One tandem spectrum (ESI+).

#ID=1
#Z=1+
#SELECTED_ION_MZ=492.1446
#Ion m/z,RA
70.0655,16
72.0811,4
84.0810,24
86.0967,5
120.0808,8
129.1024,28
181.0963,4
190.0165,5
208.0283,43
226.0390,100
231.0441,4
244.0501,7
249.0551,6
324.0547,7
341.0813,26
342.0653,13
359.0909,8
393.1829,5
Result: Low-mass fragments fit 129.1024 C6H13N2O+, 120.0808 C8H10N+, 86.0967 C5H12N+, 84.0810 C5H10N+, 70.0655 C4H8N+. Retention time: 1.1 min.

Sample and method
Study organism: Bacteria
Mass spectrometer: Q Exactive
Preparation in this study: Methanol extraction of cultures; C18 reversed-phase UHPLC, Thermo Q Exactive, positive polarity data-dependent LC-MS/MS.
Treatment: iron added
Strain: JB182
Title: Cheese culture extracts 20190516
Tags: cheese, bacteria, siderophore
